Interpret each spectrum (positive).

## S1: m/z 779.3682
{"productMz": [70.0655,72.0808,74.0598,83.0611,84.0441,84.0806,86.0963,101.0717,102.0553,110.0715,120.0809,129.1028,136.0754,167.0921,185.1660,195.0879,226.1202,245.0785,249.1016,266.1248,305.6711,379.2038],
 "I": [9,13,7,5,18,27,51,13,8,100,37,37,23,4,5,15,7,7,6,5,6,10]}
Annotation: Low-mass fragments fit 136.0754 C8H10NO+, 129.1028 C6H13N2O+, 120.0809 C8H10N+, 110.0715 C5H8N3+, 102.0553 C4H8NO2+, 86.0963 C5H12N+, 84.0806 C5H10N+, 84.0441 C4H6NO+, 74.0598 C3H8NO+, 72.0808 C4H10N+, 70.0655 C4H8N+. Possible markers: 136.0754 (tyrosine immonium), 120.0809 (phenylalanine immonium), 110.0715 (histidine immonium). The spectrum may be mixed. RT = 470 s Energy setting: 32.

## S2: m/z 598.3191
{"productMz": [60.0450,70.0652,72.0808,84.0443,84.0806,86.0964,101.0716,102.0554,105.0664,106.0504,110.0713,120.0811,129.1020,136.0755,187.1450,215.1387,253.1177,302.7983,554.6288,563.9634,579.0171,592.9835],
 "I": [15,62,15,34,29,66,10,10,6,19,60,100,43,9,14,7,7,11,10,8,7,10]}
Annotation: Low-mass fragments fit 136.0755 C8H10NO+, 129.1020 C6H13N2O+, 120.0811 C8H10N+, 110.0713 C5H8N3+, 106.0504 C3H8NO3+, 105.0664 C3H9N2O2+, 102.0554 C4H8NO2+, 101.0716 C4H9N2O+, 86.0964 C5H12N+, 84.0806 C5H10N+, 84.0443 C4H6NO+, 72.0808 C4H10N+, 70.0652 C4H8N+, 60.0450 C2H6NO+. Possible markers: 120.0811 (phenylalanine immonium), 110.0713 (histidine immonium), 86.0964 (leucine or isoleucine immonium). The spectrum may be mixed. RT = 472 s Energy setting: 32.

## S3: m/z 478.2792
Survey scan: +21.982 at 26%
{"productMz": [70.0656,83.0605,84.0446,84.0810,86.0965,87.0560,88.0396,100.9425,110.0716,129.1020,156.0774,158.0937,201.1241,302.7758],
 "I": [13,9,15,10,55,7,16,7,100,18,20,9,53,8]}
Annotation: Low-mass fragments fit 129.1020 C6H13N2O+, 110.0716 C5H8N3+, 88.0396 C3H6NO2+, 86.0965 C5H12N+, 84.0810 C5H10N+, 84.0446 C4H6NO+, 83.0605 C4H7N2+, 70.0656 C4H8N+. Possible markers: 110.0716 (histidine immonium), 86.0965 (leucine or isoleucine immonium), 84.0446 (glutamate or glutamine fragment). RT = 470 s Energy setting: 32.

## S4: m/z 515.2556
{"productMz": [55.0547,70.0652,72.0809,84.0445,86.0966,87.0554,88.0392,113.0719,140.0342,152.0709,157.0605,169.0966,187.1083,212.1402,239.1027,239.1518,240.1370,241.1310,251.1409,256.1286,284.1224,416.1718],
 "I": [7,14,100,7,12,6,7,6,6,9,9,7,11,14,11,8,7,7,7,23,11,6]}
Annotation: Low-mass fragments fit 157.0605 C6H9N2O3+, 152.0709 C8H10NO2+, 140.0342 C6H6NO3+, 88.0392 C3H6NO2+, 87.0554 C3H7N2O+, 86.0966 C5H12N+, 84.0445 C4H6NO+, 72.0809 C4H10N+, 70.0652 C4H8N+, 55.0547 C4H7+. The spectrum may be mixed. RT = 468 s Energy setting: 32.

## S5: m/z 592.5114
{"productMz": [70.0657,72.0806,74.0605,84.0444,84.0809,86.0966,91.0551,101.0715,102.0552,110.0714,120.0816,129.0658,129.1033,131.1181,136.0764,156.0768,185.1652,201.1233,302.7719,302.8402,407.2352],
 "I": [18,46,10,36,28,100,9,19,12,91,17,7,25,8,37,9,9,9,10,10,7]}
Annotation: Low-mass fragments fit 156.0768 C6H10N3O2+, 136.0764 C8H10NO+, 131.1181 C6H15N2O+, 129.0658 C5H9N2O2+, 110.0714 C5H8N3+, 102.0552 C4H8NO2+, 101.0715 C4H9N2O+, 86.0966 C5H12N+, 84.0809 C5H10N+, 84.0444 C4H6NO+, 74.0605 C3H8NO+, 72.0806 C4H10N+, 70.0657 C4H8N+. Possible markers: 136.0764 (tyrosine immonium), 110.0714 (histidine immonium), 86.0966 (leucine or isoleucine immonium). The spectrum may be mixed. RT = 466 s Energy setting: 32.

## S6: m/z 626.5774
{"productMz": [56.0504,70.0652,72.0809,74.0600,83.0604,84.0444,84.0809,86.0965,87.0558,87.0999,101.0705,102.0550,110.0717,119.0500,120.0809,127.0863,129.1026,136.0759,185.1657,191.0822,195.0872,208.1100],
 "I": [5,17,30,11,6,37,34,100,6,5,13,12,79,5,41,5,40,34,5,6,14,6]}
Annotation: Low-mass fragments fit 136.0759 C8H10NO+, 129.1026 C6H13N2O+, 120.0809 C8H10N+, 110.0717 C5H8N3+, 102.0550 C4H8NO2+, 101.0705 C4H9N2O+, 87.0558 C3H7N2O+, 86.0965 C5H12N+, 84.0809 C5H10N+, 84.0444 C4H6NO+, 83.0604 C4H7N2+, 74.0600 C3H8NO+, 72.0809 C4H10N+, 70.0652 C4H8N+. Possible markers: 136.0759 (tyrosine immonium), 120.0809 (phenylalanine immonium), 110.0717 (histidine immonium). The spectrum may be mixed. RT = 466 s Energy setting: 32.

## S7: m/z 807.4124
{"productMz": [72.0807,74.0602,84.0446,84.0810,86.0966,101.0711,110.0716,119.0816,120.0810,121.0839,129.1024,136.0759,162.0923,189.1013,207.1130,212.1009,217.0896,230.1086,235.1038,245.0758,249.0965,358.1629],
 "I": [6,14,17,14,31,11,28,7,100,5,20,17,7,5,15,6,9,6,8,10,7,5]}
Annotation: Low-mass fragments fit 136.0759 C8H10NO+, 129.1024 C6H13N2O+, 120.0810 C8H10N+, 119.0816 C4H11N2O2+, 110.0716 C5H8N3+, 101.0711 C4H9N2O+, 86.0966 C5H12N+, 84.0810 C5H10N+, 84.0446 C4H6NO+, 74.0602 C3H8NO+, 72.0807 C4H10N+. Possible markers: 136.0759 (tyrosine immonium), 120.0810 (phenylalanine immonium), 110.0716 (histidine immonium). RT = 466 s Energy setting: 32.

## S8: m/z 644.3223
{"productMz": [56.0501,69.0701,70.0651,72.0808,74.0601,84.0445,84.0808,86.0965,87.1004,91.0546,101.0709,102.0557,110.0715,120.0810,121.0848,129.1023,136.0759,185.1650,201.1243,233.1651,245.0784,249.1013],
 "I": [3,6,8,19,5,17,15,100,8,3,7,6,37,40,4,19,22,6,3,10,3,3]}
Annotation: Low-mass fragments fit 136.0759 C8H10NO+, 129.1023 C6H13N2O+, 120.0810 C8H10N+, 110.0715 C5H8N3+, 101.0709 C4H9N2O+, 86.0965 C5H12N+, 84.0808 C5H10N+, 84.0445 C4H6NO+, 72.0808 C4H10N+, 70.0651 C4H8N+, 69.0701 C5H9+. Possible markers: 136.0759 (tyrosine immonium), 120.0810 (phenylalanine immonium), 110.0715 (histidine immonium). The spectrum may be mixed. RT = 467 s Energy setting: 32.

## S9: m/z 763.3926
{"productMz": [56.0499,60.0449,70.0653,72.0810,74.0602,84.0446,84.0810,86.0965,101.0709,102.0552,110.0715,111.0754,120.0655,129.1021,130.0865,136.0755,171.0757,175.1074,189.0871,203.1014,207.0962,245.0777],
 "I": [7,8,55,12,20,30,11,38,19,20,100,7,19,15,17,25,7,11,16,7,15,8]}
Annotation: Low-mass fragments fit 136.0755 C8H10NO+, 130.0865 C6H12NO2+, 129.1021 C6H13N2O+, 120.0655 C4H10NO3+, 110.0715 C5H8N3+, 102.0552 C4H8NO2+, 101.0709 C4H9N2O+, 86.0965 C5H12N+, 84.0810 C5H10N+, 84.0446 C4H6NO+, 74.0602 C3H8NO+, 72.0810 C4H10N+, 70.0653 C4H8N+, 60.0449 C2H6NO+, 56.0499 C3H6N+. Possible markers: 136.0755 (tyrosine immonium), 110.0715 (histidine immonium), 86.0965 (leucine or isoleucine immonium). The spectrum may be mixed. RT = 466 s Energy setting: 32.

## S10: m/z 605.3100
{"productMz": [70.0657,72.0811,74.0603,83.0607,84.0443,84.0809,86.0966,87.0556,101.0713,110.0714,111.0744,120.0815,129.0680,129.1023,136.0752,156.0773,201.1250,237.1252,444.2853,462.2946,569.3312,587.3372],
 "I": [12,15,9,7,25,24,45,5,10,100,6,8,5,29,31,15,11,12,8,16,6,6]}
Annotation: Low-mass fragments fit 129.1023 C6H13N2O+, 110.0714 C5H8N3+, 101.0713 C4H9N2O+, 87.0556 C3H7N2O+, 86.0966 C5H12N+, 84.0809 C5H10N+, 84.0443 C4H6NO+, 83.0607 C4H7N2+, 74.0603 C3H8NO+, 72.0811 C4H10N+, 70.0657 C4H8N+. Possible markers: 110.0714 (histidine immonium), 86.0966 (leucine or isoleucine immonium), 84.0809 (lysine or pipecolate immonium). The spectrum may be mixed. RT = 469 s Energy setting: 32.

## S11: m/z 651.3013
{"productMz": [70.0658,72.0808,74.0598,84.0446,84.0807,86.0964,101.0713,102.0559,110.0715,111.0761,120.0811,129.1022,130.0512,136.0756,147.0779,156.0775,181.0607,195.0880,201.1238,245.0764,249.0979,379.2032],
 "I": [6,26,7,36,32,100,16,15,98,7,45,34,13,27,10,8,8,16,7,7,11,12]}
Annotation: Low-mass fragments fit 136.0756 C8H10NO+, 129.1022 C6H13N2O+, 120.0811 C8H10N+, 110.0715 C5H8N3+, 101.0713 C4H9N2O+, 86.0964 C5H12N+, 84.0807 C5H10N+, 84.0446 C4H6NO+, 74.0598 C3H8NO+, 72.0808 C4H10N+. Possible markers: 136.0756 (tyrosine immonium), 120.0811 (phenylalanine immonium), 110.0715 (histidine immonium). RT = 469 s Energy setting: 32.

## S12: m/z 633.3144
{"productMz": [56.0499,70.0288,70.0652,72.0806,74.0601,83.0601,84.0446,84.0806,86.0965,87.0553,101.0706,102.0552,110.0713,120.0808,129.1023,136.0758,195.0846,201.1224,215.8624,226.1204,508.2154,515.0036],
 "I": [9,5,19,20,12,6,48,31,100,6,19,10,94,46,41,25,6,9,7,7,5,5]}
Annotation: Low-mass fragments fit 136.0758 C8H10NO+, 129.1023 C6H13N2O+, 120.0808 C8H10N+, 110.0713 C5H8N3+, 102.0552 C4H8NO2+, 101.0706 C4H9N2O+, 87.0553 C3H7N2O+, 86.0965 C5H12N+, 84.0806 C5H10N+, 84.0446 C4H6NO+, 83.0601 C4H7N2+, 74.0601 C3H8NO+, 72.0806 C4H10N+, 70.0652 C4H8N+, 70.0288 C3H4NO+, 56.0499 C3H6N+. Possible markers: 136.0758 (tyrosine immonium), 120.0808 (phenylalanine immonium), 110.0713 (histidine immonium). The spectrum may be mixed. RT = 472 s Energy setting: 32.

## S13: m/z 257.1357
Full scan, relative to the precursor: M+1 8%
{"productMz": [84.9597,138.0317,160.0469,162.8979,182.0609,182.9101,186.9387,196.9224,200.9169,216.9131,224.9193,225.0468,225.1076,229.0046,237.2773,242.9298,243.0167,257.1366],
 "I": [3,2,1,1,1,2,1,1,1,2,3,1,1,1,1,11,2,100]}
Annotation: Likely inorganic or metal-containing ion. Confidence 0.80. RT = 467 s Energy setting: 32.

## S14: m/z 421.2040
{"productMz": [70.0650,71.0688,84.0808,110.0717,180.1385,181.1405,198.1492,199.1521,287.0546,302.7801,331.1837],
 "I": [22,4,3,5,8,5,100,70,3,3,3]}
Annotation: Low-mass fragments fit 110.0717 C5H8N3+, 70.0650 C4H8N+. Possible markers: 70.0650 (proline immonium). The spectrum may be mixed. RT = 472 s Energy setting: 32.

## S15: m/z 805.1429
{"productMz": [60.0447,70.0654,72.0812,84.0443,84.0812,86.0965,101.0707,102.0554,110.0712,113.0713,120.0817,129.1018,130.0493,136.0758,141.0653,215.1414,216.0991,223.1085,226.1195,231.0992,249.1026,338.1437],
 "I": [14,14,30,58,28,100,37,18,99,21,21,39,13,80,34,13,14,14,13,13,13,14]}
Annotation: Low-mass fragments fit 136.0758 C8H10NO+, 113.0713 C5H9N2O+, 110.0712 C5H8N3+, 102.0554 C4H8NO2+, 101.0707 C4H9N2O+, 86.0965 C5H12N+, 84.0812 C5H10N+, 84.0443 C4H6NO+, 72.0812 C4H10N+, 70.0654 C4H8N+, 60.0447 C2H6NO+. Possible markers: 136.0758 (tyrosine immonium), 110.0712 (histidine immonium), 86.0965 (leucine or isoleucine immonium). RT = 470 s Energy setting: 32.

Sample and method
Instrument: Thermo Q Exactive HF-X Orbitrap
Run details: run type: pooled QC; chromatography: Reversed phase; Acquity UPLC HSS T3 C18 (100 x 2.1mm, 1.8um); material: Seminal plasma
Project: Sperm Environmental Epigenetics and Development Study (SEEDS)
